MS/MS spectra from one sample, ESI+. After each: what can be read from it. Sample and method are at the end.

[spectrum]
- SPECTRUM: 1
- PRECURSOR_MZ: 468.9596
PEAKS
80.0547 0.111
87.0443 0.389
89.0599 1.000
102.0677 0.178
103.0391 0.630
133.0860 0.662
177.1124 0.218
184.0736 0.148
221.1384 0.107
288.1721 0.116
By mass alone: 133.0860 C6H13O3+, 103.0391 C4H7O3+, 89.0599 C4H9O2+, 87.0443 C4H7O2+. Possible markers: 133.0860 (polyethylene glycol unit), 89.0599 (polyethylene glycol unit). RT = 358 s

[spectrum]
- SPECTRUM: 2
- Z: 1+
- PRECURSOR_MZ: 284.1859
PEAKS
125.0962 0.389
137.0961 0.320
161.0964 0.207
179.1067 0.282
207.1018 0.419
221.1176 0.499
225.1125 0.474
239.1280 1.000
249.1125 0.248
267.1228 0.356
Likely formula C15H22O4 ([M+NH4]+, ion C15H26NO4+). RT = 363 s.
Assigned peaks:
125.0962: C8H13O+ (loss of C7H13NO3)
137.0961: C9H13O+ (loss of C6H13NO3)
179.1067: C11H15O2+ (loss of C4H11NO2)
207.1018: C12H15O3+ (loss of C3H11NO)
221.1176: C13H17O3+ (loss of C2H9NO)
225.1125: C12H17O4+ (loss of C3H9N)
239.1280: C13H19O4+ (loss of C2H7N)

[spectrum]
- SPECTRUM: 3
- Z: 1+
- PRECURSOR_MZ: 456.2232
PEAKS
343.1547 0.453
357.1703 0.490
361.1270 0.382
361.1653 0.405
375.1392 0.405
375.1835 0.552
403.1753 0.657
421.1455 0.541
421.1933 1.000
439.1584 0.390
Ion formula C22H34NO9+; adduct and structure open. A better scan would help confirm this. RT = 364 s

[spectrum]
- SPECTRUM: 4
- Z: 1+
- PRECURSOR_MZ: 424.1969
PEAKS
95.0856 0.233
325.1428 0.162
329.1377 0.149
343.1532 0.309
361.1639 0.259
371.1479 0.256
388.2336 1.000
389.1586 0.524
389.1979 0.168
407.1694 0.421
Likely formula C21H26O8 ([M+NH4]+, ion C21H30NO8+). RT = 366 s

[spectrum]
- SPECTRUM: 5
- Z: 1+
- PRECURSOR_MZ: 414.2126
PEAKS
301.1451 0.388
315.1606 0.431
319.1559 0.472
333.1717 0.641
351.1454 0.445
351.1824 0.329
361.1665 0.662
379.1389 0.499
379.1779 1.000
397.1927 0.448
Likely formula C20H28O8 ([M+NH4]+, ion C20H32NO8+). RT = 368 s

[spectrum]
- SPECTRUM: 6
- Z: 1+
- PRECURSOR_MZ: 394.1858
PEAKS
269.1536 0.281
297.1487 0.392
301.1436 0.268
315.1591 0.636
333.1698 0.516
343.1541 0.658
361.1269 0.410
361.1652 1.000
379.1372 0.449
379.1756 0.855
Tentative composition C20H28NO7+. RT = 369 s.
Assigned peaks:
269.1536: C18H21O2+ (loss of C2H7NO5)
297.1487: C19H21O3+ (loss of CH7NO4)
301.1436: C18H21O4+ (loss of C2H7NO3)
315.1591: C19H23O4+ (loss of CH5NO3)
333.1698: C19H25O5+ (loss of CH3NO2)

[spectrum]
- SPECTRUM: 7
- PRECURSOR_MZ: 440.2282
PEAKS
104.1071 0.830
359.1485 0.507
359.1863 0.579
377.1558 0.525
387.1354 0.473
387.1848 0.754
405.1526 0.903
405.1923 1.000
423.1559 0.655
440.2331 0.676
Losses from the precursor: H2O + NH3 to 405.1923. By mass alone: 104.1071 C5H14NO+. Possible markers: 104.1071 (choline). RT = 370 s

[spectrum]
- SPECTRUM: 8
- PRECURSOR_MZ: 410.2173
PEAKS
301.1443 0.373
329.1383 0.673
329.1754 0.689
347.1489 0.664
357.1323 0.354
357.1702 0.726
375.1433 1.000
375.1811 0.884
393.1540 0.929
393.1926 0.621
Likely formula C21H28O7 ([M+NH4]+, ion C21H32NO7+). RT = 373 s.
Assigned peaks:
301.1443: C18H21O4+ (loss of C3H11NO3)
329.1383: C19H21O5+ (loss of C2H11NO2)
329.1754: C20H25O4+ (loss of CH7NO3)
347.1489: C19H23O6+ (loss of C2H9NO)
357.1702: C21H25O5+ (loss of 2 H2O + NH3)
375.1811: C21H27O6+ (loss of H2O + NH3)

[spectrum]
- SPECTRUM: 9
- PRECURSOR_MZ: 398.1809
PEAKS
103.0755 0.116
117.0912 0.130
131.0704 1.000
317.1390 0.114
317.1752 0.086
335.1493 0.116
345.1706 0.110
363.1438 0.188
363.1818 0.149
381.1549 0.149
Likely formula C19H24O8 ([M+NH4]+, ion C19H28NO8+). A better scan would help confirm this. RT = 374 s.
Assigned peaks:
103.0755: C5H11O2+
117.0912: C6H13O2+
131.0704: C6H11O3+
317.1390: C18H21O5+ (loss of CH7NO3)
335.1493: C18H23O6+ (loss of CH5NO2)
363.1438: C19H23O7+ (loss of H2O + NH3)
381.1549: C19H25O8+ (loss of NH3)

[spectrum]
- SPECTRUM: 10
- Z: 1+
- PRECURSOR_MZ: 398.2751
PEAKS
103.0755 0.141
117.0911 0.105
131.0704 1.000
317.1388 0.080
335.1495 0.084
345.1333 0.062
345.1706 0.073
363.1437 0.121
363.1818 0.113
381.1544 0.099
Likely formula C18H36O8 ([M+NH4]+, ion C18H40NO8+). RT = 375 s.
Possible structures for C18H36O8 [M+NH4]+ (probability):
0.13 CC(O)COC(C)COC(C)COC(C)COC(C)COC(C)C(=O)O (in silico)
0.04 CC(O)COC(C)COC(C)COC(C)C(=O)OC(C)COC(C)CO
0.83 other
Assigned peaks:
103.0755: C5H11O2+
117.0911: C6H13O2+
131.0704: C6H11O3+

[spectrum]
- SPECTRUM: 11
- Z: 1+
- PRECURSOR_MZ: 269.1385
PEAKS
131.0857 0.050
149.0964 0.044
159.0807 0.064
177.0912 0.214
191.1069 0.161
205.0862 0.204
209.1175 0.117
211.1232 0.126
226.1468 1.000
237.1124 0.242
Likely formula C14H20O5 ([M+H]+, ion C14H21O5+). Some main peaks are unassigned, so the spectrum may be mixed. RT = 377 s

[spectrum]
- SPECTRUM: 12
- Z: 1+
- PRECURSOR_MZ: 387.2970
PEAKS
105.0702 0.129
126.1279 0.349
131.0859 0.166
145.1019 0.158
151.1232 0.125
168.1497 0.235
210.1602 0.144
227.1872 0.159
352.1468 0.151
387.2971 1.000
By mass alone: 168.1497 C9H18N3+, 151.1232 C9H15N2+, 131.0859 C10H11+, 126.1279 C8H16N+, 105.0702 C8H9+. Formula candidates: C19H39N4O4+ (score 0.24, explains 72%). RT = 384 s

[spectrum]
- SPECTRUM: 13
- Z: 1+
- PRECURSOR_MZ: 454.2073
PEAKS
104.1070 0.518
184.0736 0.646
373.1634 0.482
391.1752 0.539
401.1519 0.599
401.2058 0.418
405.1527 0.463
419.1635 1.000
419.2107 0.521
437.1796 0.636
By mass alone: 104.1070 C5H14NO+. Possible markers: 104.1070 (choline). RT = 386 s

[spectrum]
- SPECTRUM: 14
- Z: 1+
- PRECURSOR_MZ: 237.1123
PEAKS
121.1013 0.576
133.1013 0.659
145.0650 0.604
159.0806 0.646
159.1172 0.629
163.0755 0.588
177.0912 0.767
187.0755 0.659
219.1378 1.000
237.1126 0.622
Ion formula C13H17O4+; adduct and structure open. RT = 387 s.
Assigned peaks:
121.1013: C9H13+ (loss of C4H4O4)
133.1013: C10H13+ (loss of C3H4O4)
145.0650: C10H9O+ (loss of C3H8O3)
159.0806: C11H11O+ (loss of C2H6O3)
159.1172: C12H15+ (loss of CH2O4)
163.0755: C10H11O2+ (loss of C3H6O2)
177.0912: C11H13O2+ (loss of C2H4O2)
187.0755: C12H11O2+ (loss of CH6O2)
237.1126: C13H17O4+ (precursor)

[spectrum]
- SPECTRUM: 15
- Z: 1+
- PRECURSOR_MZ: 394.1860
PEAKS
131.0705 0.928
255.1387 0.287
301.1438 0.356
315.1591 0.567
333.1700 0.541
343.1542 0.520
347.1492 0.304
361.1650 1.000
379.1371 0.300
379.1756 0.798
Tentative composition C20H28NO7+. RT = 389 s.
Assigned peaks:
131.0705: C6H11O3+
255.1387: C17H19O2+ (loss of C3H9NO5)
301.1438: C18H21O4+ (loss of C2H7NO3)
315.1591: C19H23O4+ (loss of CH5NO3)
333.1700: C19H25O5+ (loss of CH3NO2)
347.1492: C19H23O6+ (loss of CH5NO)

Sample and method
Source given for the study: Ocean Environmental Samples
Mass spectrometer: Q Exactive
Sample metadata: method: Q Exactive
Data set: 220420 EcoHABMBARI0421 EnvMetabOrbi
Keywords: Ocean
